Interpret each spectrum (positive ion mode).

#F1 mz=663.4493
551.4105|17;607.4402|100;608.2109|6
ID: The ion is C42H64O4P+. This scan alone may not settle the call. Much of the strong signal is not assigned to this ion. tR 66.6 min.

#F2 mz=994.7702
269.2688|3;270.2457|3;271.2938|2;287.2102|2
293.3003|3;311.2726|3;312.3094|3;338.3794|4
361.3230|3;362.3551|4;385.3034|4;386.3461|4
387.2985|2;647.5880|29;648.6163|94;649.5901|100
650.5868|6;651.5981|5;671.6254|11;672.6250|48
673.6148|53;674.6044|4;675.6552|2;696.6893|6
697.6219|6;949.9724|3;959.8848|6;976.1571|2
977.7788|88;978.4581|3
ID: Tentative composition C65H102NO6+. What was isolated is the M+2 isotope of that ion. tR 67.1 min.

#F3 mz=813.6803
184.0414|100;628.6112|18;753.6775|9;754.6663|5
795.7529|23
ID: Tentative composition C47H94N2O6P+. This scan alone may not settle the call. tR 66.1 min.

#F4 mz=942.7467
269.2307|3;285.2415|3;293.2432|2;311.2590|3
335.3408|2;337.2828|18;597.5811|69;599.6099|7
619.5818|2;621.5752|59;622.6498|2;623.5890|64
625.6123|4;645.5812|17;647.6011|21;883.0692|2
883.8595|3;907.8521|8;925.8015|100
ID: Tentative composition C61H100NO6+. This scan alone may not settle the call. tR 67.0 min.

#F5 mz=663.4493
439.2012|15 "C26H32O4P+";495.2634|100 "C30H40O4P+";551.3255|61 "C34H48O4P+";607.3884|16 "C38H56O4P+ loss of C4H8"
ID: [M+H]+ of C42H63O4P, probably Tris(2,4-di-tert-butylphenyl)phosphate, CC(C)(C)c1ccc(OP(=O)(Oc2ccc(C(C)(C)C)cc2C(C)(C)C)Oc2ccc(C(C)(C)C)cc2C(C)(C)C)c(C(C)(C)C)c1. Likely class: Organic phosphoric acids and derivatives. tR 65.1 min.
Chance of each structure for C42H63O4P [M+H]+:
- Tris(2,4-di-tert-butylphenyl)phosphate, CC(C)(C)c1ccc(OP(=O)(Oc2ccc(C(C)(C)C)cc2C(C)(C)C)Oc2ccc(C(C)(C)C)cc2C(C)(C)C)c(C(C)(C)C)c1 (0.80)
- tris(3,5-ditert-butylphenyl) phosphate, CC(C)(C)c1cc(OP(=O)(Oc2cc(C(C)(C)C)cc(C(C)(C)C)c2)Oc2cc(C(C)(C)C)cc(C(C)(C)C)c2)cc(C(C)(C)C)c1 (0.04)
- not listed (0.16)

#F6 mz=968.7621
269.1702|3;293.1970|3;311.2178|5;337.2490|13
621.5823|7;623.5528|100 "C46H71+";624.4535|2;625.5610|6
645.5477|3;647.5508|74 "C48H71+";649.5353|7 "C40H73O6+";671.5436|12 "C42H73NO5+•"
673.6472|2;697.5538|6 "C48H73O3+";933.7772|6;951.8003|71
ID: Tentative composition C63H102NO6+. tR 67.4 min.

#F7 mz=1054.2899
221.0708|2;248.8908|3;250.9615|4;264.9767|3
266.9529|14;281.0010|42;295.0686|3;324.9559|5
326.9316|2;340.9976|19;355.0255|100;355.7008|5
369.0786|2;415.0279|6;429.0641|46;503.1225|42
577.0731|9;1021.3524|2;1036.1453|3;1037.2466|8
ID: Reads as siloxane background ion. This scan alone may not settle the call. tR 67.4 min.

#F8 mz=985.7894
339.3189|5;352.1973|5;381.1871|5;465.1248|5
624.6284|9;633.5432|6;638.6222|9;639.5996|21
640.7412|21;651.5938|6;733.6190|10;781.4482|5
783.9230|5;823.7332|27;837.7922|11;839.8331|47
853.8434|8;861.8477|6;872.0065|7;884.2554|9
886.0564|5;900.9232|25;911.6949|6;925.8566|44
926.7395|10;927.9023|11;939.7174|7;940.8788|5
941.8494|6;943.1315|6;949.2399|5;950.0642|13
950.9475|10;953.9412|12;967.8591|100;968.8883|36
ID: Tentative composition C63H105N2O6+. Another ion of the same compound would help confirm this. tR 67.9 min.

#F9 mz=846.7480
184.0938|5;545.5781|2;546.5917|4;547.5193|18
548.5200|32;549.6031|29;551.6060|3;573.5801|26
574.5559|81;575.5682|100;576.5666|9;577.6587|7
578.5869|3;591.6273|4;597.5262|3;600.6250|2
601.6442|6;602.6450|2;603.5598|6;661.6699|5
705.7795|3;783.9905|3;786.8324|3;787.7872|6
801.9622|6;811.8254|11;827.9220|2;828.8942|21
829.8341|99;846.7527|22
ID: Tentative composition C53H100NO6+. tR 67.9 min.

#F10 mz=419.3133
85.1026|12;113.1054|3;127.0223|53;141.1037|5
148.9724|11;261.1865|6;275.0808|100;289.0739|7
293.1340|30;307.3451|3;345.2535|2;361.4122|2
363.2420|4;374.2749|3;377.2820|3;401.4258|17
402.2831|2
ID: The ion is C26H43O4+. This scan alone may not settle the call. Much of the strong signal is not assigned to this ion. tR 66.0 min.

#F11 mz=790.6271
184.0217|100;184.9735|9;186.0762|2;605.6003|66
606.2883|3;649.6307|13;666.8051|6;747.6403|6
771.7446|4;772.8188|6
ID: The ion is C44H89NO8P+. tR 65.1 min.

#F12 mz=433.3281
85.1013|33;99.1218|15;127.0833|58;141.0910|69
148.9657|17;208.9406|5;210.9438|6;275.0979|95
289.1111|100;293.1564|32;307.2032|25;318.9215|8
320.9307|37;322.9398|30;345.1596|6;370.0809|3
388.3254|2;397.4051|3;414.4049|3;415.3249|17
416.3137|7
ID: Tentative composition C27H45O4+. Much of the strong signal is not assigned to this ion. tR 67.1 min.

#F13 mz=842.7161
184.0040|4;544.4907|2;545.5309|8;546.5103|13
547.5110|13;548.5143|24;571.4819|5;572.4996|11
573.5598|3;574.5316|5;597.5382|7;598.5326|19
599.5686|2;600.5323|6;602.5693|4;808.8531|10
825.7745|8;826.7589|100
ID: Tentative composition C53H96NO6+. This scan alone may not settle the call. Much of the strong signal is not assigned to this ion. tR 67.4 min.

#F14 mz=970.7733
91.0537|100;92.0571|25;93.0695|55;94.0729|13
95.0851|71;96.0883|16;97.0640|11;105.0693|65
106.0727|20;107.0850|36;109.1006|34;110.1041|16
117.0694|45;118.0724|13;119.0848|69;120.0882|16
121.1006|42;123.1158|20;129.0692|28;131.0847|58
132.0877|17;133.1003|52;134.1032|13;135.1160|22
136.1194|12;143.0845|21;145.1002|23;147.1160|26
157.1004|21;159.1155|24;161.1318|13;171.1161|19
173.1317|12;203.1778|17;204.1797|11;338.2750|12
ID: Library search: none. Formula: undetermined. By mass alone: 173.1317 C13H17+, 171.1161 C13H15+, 161.1318 C12H17+, 159.1155 C12H15+, 157.1004 C12H13+, 147.1160 C11H15+, 145.1002 C11H13+, 143.0845 C11H11+, 135.1160 C10H15+, 133.1003 C10H13+, 131.0847 C10H11+, 129.0692 C10H9+, 123.1158 C9H15+, 121.1006 C9H13+, 119.0848 C9H11+, 117.0694 C9H9+, 109.1006 C8H13+, 107.0850 C8H11+, 105.0693 C8H9+, 97.0640 C6H9O+, 95.0851 C7H11+, 93.0695 C7H9+, 91.0537 C7H7+. Commonly read as 91.0537 (benzyl or tropylium), though other structures fit. tR 67.5 min.

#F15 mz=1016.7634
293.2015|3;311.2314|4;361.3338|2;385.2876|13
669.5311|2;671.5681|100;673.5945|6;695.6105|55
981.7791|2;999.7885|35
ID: The ion is C67H102NO6+. This scan alone may not settle the call. tR 66.9 min.

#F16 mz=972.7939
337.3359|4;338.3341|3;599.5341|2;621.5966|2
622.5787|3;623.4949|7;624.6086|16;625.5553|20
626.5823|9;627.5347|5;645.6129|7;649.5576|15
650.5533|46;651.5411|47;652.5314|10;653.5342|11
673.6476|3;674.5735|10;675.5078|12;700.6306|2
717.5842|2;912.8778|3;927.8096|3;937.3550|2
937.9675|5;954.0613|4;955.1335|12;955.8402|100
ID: Tentative composition C63H106NO6+. tR 67.8 min.

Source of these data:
Organism: Mus musculus
Acquired on: LTQ Orbitrap Velos Pro
Time: 4 days
Material: lung
Method: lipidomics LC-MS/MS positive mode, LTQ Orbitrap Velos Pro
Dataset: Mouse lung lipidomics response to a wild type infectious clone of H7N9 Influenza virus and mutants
Tags: omics, lipidomics, H7N9
MassIVE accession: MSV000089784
